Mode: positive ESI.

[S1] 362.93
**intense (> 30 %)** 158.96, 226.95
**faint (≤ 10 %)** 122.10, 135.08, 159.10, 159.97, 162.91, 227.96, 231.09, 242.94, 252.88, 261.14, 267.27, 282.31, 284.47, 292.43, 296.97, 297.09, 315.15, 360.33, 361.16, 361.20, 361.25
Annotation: Likely inorganic or metal-containing ion. This scan alone may not settle the call. RT = 660 s

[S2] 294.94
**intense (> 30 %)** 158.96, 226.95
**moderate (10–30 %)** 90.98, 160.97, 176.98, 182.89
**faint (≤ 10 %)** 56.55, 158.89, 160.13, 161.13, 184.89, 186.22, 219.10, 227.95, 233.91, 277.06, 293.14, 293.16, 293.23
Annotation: Likely inorganic or metal-containing ion. This scan alone may not settle the call. RT = 637 s

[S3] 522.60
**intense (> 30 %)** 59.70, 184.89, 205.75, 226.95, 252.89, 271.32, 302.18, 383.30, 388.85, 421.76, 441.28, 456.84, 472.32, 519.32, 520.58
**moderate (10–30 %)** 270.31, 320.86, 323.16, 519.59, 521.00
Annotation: Tentative composition C36H76N+. This scan alone may not settle the call. RT = 646 s

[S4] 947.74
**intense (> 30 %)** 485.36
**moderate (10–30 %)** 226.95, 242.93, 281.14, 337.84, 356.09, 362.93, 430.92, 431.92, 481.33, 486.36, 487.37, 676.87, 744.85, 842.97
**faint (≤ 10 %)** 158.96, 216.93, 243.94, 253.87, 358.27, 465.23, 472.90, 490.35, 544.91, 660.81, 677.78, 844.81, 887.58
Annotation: Tentative composition C59H104KO6+. This ion alone may not settle the call. RT = 650 s

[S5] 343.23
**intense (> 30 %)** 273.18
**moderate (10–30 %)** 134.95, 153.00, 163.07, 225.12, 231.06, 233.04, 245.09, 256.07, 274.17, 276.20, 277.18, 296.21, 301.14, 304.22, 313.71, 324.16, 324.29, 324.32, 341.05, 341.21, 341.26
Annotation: Tentative composition C22H31O3+. This scan alone may not settle the call. RT = 462 s

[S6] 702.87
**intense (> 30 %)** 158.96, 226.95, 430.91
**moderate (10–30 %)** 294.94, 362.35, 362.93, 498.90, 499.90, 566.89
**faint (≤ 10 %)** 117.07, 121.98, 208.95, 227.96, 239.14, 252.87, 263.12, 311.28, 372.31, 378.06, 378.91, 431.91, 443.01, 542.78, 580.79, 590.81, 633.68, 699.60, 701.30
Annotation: Probably not a sample metabolite as such: salt cluster ion, C10H6O16F6Na9+. This scan alone may not settle the call. RT = 633 s

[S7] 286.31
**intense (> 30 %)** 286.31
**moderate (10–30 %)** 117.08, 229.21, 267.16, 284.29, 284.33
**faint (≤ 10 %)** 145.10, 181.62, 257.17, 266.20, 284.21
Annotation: Tentative composition C18H40NO+. This scan alone may not settle the call. RT = 458 s

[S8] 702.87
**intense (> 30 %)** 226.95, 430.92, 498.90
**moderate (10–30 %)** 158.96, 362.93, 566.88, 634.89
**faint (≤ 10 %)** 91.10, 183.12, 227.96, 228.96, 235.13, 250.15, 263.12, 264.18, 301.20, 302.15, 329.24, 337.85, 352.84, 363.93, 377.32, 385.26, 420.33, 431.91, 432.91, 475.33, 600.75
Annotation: Probably not a sample metabolite as such: salt cluster ion, C10H6O16F6Na9+. This scan alone may not settle the call. RT = 665 s

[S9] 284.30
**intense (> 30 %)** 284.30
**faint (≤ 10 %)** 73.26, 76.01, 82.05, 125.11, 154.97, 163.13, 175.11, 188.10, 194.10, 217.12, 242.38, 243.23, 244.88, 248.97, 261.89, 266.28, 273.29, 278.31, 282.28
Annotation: Tentative composition C18H38NO+. This scan alone may not settle the call. RT = 610 s

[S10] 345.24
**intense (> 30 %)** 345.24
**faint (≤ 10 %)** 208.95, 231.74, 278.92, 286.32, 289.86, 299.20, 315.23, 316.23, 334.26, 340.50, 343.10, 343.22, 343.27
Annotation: Tentative composition C20H34NaO3+. This ion alone may not settle the call. RT = 483 s

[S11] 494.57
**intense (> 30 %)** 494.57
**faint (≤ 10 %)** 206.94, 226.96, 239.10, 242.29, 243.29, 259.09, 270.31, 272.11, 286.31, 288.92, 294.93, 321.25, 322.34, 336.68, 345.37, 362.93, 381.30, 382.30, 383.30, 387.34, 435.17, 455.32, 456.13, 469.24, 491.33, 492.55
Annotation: Tentative composition C34H72N+. This scan alone may not settle the call. RT = 560 s

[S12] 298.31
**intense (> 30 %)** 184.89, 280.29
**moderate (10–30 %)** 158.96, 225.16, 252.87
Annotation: Tentative composition C19H40NO+. This scan alone may not settle the call. RT = 627 s

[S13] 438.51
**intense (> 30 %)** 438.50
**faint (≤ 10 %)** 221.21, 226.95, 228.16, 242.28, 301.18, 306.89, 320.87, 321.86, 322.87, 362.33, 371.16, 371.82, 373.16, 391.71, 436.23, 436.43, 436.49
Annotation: Tentative composition C30H64N+. This scan alone may not settle the call. RT = 641 s

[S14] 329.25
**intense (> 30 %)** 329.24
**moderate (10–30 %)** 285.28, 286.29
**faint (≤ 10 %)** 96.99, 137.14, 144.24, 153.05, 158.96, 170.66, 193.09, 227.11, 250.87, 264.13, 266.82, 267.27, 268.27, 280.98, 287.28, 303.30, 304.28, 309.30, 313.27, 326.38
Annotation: Tentative composition C20H34NaO2+. This ion alone may not settle the call. RT = 589 s

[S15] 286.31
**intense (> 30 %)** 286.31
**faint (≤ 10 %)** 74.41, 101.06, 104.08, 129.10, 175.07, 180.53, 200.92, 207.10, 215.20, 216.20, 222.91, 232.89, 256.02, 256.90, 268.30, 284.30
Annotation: Tentative composition C18H40NO+. This scan alone may not settle the call. RT = 586 s

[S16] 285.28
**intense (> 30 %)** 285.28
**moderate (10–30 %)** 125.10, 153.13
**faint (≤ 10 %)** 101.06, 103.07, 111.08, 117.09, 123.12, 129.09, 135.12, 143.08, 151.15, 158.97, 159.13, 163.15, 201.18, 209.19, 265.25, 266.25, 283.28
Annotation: Tentative composition C18H37O2+. This scan alone may not settle the call. RT = 587 s

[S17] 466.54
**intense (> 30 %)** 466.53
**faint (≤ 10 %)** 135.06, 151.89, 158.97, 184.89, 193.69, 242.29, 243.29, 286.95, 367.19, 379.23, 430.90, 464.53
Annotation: Tentative composition C32H68N+. This scan alone may not settle the call. RT = 607 s

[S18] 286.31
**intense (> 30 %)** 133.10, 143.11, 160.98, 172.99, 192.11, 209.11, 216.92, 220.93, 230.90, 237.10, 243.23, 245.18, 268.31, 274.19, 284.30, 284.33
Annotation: Tentative composition C18H40NO+. This scan alone may not settle the call. RT = 491 s

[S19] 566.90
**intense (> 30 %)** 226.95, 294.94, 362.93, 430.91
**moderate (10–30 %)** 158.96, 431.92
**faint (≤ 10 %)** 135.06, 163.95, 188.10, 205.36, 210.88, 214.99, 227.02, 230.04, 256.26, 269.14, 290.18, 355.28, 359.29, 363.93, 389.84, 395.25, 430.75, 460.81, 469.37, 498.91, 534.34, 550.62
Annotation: Likely inorganic or metal-containing ion. This scan alone may not settle the call. RT = 646 s

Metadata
Sample origin: Cyanobacteria
Mass spectrometer: maXis
Preparation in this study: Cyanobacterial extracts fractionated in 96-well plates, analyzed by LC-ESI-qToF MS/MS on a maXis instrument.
Sample: method: LC-ESI-qToF MS/MS, maXis
Data set: Cyanobacteria
